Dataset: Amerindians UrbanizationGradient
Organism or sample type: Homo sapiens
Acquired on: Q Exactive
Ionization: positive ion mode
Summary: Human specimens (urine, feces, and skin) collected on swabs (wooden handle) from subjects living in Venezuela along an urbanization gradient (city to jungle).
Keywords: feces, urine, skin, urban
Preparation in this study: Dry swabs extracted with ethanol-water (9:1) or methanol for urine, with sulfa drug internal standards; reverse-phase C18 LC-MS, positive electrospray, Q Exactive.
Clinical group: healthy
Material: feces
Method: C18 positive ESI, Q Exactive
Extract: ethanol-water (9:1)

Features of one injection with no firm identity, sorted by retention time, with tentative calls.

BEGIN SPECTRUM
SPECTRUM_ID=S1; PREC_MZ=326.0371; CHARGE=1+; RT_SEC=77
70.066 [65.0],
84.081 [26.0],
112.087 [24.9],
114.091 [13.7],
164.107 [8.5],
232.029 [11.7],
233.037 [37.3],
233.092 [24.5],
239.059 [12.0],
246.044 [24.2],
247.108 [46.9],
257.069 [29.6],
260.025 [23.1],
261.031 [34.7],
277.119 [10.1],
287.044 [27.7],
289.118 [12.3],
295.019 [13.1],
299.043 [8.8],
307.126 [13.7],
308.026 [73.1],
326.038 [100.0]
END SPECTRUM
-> [M+H]+ of C11H11N5O3S2, probably Urothion, CSc1c(C(O)CO)sc2nc3nc(N)[nH]c(=O)c3nc12. (p = 0.76).
Assigned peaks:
  326.038 C11H12N5O3S2+ precursor
  308.026 C11H10N5O2S2+ loss of H2O
  295.019 C10H9N5O2S2+•
  261.031 C10H7N5O2S+•
  246.044 C10H8N5OS+ loss of CH4O2S
  239.059 C9H11N4O2S+ loss of C2HNOS
  233.037 C9H7N5OS+•
  232.029 C9H6N5OS+ loss of C2H6O2S
  70.066 C4H8N+
Candidates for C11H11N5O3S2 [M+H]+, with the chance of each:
  Urothion, CSc1c(C(O)CO)sc2nc3nc(N)[nH]c(=O)c3nc12, p=0.76
  none of these, p=0.24

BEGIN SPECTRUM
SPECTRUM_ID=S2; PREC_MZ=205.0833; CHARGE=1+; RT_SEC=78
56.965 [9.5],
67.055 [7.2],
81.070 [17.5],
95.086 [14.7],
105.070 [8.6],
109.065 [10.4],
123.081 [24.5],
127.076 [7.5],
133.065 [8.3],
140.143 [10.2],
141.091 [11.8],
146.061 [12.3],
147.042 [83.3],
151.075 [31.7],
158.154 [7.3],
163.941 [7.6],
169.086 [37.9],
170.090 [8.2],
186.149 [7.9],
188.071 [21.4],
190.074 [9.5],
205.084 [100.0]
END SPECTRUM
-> Ion C10H14NaO3+, likely [M+Na]+ of C10H14O3; structure open. (p = 0.74).
Assigned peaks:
  205.084 C10H14NaO3+ precursor
  169.086 C9H13O3+ loss of CHNa
  151.075 C9H11O2+ loss of CH3NaO
  147.042 C7H8NaO2+ loss of C3H6O
  141.091 C8H13O2+ loss of C2HNaO
  133.065 C9H9O+ loss of CH5NaO2
  127.076 C7H11O2+ loss of C3H3NaO
  109.065 C7H9O+ loss of C3H5NaO2
  105.070 C8H9+ loss of C2H5NaO3
  95.086 C7H11+ loss of C3H3NaO3
  81.070 C6H9+ loss of C4H5NaO3
  67.055 C5H7+ loss of C5H7NaO3

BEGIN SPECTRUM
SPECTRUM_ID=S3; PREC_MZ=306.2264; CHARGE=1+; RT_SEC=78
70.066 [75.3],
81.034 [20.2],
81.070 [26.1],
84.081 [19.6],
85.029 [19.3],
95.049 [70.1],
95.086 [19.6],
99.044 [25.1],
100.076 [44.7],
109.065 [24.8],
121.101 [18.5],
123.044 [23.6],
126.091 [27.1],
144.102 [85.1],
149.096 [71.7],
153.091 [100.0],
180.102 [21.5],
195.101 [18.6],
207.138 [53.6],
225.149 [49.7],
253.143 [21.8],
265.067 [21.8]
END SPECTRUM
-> Tentative composition C15H32NO5+. A better scan would help confirm this. (p = 0.60).
Assigned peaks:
  225.149 C13H21O3+ loss of C2H11NO2
  207.138 C13H19O2+ loss of C2H13NO3
  153.091 C9H13O2+ loss of C6H19NO3
  149.096 C10H13O+ loss of C5H19NO4
  123.044 C7H7O2+ loss of C8H25NO3
  109.065 C7H9O+ loss of C8H23NO4
  99.044 C5H7O2+
  95.086 C7H11+
  95.049 C6H7O+
  85.029 C4H5O2+
  81.070 C6H9+
  81.034 C5H5O+

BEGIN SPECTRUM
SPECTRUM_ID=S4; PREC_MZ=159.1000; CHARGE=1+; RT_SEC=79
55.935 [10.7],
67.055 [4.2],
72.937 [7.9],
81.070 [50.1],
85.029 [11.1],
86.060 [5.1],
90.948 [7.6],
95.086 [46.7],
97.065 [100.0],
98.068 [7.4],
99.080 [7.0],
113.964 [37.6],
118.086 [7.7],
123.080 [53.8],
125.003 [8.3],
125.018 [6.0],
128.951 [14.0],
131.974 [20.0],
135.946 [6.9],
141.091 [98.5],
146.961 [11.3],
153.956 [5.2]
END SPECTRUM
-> Low-mass fragments fit 141.091 C8H13O2+, 118.086 C5H12NO2+, 99.080 C6H11O+, 97.065 C6H9O+, 95.086 C7H11+, 86.060 C4H8NO+, 85.029 C4H5O2+, 81.070 C6H9+.

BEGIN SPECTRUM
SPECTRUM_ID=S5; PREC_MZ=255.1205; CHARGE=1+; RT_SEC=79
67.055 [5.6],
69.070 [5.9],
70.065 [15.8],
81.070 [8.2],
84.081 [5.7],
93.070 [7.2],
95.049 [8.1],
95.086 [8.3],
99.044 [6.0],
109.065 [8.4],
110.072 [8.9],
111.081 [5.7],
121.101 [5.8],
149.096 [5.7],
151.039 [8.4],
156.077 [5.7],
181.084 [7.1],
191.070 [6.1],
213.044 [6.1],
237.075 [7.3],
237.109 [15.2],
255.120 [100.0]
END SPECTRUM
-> Ranked ion formulas (unconfirmed): C9H15N6O3+ (86% of fragment height). If right, neutral C9H14N6O3, [M+H]+. If C9H15N6O3+: main product ions: 237.109 C9H13N6O2+, 181.084 C6H9N6O+, 156.077 C6H10N3O2+, 110.072 C5H8N3+, 99.044 C5H7O2+, 84.081 C5H10N+, 70.065 C4H8N+, 69.070 C5H9+, 67.055 C5H7+. Mass differences fit H2O to 237.109.

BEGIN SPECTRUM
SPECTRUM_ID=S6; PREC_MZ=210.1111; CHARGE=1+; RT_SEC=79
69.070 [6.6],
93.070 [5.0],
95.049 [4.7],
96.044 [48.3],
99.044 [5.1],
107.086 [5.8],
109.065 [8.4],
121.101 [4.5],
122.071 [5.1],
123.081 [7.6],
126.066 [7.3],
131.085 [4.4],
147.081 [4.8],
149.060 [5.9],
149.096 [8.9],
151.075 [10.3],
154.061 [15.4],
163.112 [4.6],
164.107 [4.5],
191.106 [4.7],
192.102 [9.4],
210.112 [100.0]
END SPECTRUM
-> Composition C11H16NO3+; not identified further. A better scan would help confirm this. (p = 0.96).
Assigned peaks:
  210.112 C11H16NO3+ precursor
  192.102 C11H14NO2+ loss of H2O
  164.107 C10H14NO+ loss of CH2O2
  151.075 C9H11O2+ loss of C2H5NO
  149.096 C10H13O+ loss of CH3NO2
  149.060 C9H9O2+ loss of C2H7NO
  147.081 C10H11O+ loss of CH5NO2
  131.085 C10H11+ loss of CH5NO3
  109.065 C7H9O+ loss of C4H7NO2
  107.086 C8H11+ loss of C3H5NO3
  99.044 C5H7O2+ loss of C6H9NO
  96.044 C5H6NO+ loss of C6H10O2
  95.049 C6H7O+ loss of C5H9NO2
  93.070 C7H9+ loss of C4H7NO3
  69.070 C5H9+ loss of C6H7NO3

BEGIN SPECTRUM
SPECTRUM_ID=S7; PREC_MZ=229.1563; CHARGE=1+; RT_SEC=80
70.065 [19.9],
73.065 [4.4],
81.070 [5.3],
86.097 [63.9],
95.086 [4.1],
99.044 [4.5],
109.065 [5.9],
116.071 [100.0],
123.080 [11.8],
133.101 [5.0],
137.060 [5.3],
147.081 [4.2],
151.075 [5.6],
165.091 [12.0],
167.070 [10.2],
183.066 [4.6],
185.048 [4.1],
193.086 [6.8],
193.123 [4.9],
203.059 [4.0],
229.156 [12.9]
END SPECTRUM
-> Low-mass fragments fit 116.071 C5H10NO2+, 109.065 C7H9O+, 86.097 C5H12N+, 81.070 C6H9+, 70.065 C4H8N+.

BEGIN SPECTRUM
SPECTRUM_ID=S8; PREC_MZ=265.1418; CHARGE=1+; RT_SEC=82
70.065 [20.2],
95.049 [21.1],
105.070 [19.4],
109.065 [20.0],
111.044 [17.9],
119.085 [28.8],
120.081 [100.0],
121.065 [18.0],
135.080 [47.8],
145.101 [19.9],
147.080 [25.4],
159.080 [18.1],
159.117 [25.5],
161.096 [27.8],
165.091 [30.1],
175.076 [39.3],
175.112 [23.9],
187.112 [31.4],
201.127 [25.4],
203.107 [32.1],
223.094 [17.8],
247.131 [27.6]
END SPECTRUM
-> Mass differences fit H2O to 247.131, C3H6 to 223.094. Low-mass fragments fit 159.117 C12H15+, 145.101 C11H13+, 135.080 C9H11O+, 121.065 C8H9O+, 120.081 C8H10N+, 119.085 C9H11+, 111.044 C6H7O2+, 105.070 C8H9+, 95.049 C6H7O+, 70.065 C4H8N+.

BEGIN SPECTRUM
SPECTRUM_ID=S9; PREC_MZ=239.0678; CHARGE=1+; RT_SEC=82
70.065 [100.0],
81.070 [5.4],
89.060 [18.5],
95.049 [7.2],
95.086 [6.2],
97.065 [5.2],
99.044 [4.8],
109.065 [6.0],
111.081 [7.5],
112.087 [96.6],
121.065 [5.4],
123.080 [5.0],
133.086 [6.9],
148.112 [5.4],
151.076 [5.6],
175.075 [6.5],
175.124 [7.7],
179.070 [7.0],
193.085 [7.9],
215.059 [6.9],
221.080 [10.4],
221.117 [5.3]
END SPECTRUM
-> Low-mass fragments fit 121.065 C8H9O+, 112.087 C5H10N3+, 111.081 C7H11O+, 109.065 C7H9O+, 97.065 C6H9O+, 95.086 C7H11+, 95.049 C6H7O+, 89.060 C4H9O2+, 81.070 C6H9+, 70.065 C4H8N+.

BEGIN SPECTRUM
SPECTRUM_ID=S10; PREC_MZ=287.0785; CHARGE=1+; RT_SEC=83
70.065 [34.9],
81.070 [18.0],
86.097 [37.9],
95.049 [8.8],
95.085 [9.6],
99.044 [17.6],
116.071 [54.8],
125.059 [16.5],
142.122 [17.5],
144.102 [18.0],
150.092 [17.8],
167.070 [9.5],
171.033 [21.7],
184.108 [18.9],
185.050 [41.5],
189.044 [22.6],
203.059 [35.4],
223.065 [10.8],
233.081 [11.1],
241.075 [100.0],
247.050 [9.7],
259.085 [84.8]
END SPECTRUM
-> Ranked ion formulas (unconfirmed): C11H16N2O5P+ (68% of fragment height). Mass differences fit CO to 259.085. Low-mass fragments fit 150.092 C9H12NO+, 116.071 C5H10NO2+, 99.044 C5H7O2+, 95.085 C7H11+, 95.049 C6H7O+, 86.097 C5H12N+, 81.070 C6H9+, 70.065 C4H8N+.

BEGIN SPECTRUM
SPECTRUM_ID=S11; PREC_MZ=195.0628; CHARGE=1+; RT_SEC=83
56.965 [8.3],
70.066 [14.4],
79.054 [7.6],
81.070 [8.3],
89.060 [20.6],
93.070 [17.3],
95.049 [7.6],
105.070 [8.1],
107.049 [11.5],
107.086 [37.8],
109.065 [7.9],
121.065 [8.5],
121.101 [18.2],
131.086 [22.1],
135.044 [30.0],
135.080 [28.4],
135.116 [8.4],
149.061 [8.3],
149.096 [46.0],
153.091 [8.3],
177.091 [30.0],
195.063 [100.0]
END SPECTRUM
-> Low-mass fragments fit 109.065 C7H9O+, 95.049 C6H7O+, 93.070 C7H9+, 89.060 C4H9O2+, 81.070 C6H9+, 79.054 C6H7+.

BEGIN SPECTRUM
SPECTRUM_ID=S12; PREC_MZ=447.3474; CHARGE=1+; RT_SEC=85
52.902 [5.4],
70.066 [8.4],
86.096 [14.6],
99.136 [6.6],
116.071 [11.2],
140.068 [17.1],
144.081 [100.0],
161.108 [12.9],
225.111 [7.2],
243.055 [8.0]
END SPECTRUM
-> Low-mass fragments fit 161.108 C10H13N2+, 144.081 C10H10N+, 116.071 C5H10NO2+, 86.096 C5H12N+, 70.066 C4H8N+.

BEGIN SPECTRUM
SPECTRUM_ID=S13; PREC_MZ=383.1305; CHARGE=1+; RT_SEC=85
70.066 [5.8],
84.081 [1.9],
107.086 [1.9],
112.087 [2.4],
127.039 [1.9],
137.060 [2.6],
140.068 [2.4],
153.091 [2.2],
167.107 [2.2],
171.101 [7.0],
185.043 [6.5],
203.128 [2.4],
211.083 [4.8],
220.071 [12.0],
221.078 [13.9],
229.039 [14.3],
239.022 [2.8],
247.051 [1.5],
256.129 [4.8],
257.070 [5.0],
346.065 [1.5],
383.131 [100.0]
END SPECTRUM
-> Mass differences fit C6H10O5 to 221.078. Low-mass fragments fit 127.039 C6H7O3+, 107.086 C8H11+, 84.081 C5H10N+, 70.066 C4H8N+.

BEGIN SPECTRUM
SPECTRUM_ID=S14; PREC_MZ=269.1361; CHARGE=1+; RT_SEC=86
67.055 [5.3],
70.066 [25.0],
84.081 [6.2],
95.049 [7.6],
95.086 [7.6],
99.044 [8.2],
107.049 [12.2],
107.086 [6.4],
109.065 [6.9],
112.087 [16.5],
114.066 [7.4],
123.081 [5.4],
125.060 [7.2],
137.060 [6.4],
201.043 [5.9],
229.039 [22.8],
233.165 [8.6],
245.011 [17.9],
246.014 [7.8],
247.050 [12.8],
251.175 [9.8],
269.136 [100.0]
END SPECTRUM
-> Low-mass fragments fit 112.087 C5H10N3+, 107.086 C8H11+, 99.044 C5H7O2+, 95.086 C7H11+, 84.081 C5H10N+, 70.066 C4H8N+, 67.055 C5H7+.

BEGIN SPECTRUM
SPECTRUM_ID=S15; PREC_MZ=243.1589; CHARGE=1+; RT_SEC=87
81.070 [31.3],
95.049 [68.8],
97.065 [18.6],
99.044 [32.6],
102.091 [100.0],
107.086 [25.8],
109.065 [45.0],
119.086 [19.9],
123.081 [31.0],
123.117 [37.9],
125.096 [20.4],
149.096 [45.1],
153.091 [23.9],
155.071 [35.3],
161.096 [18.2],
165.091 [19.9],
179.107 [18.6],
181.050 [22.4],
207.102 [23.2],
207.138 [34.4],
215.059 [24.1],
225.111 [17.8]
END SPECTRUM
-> Mass differences fit 2 H2O to 207.138. Low-mass fragments fit 155.071 C8H11O3+, 123.117 C9H15+, 109.065 C7H9O+, 107.086 C8H11+, 99.044 C5H7O2+, 97.065 C6H9O+, 95.049 C6H7O+, 81.070 C6H9+.
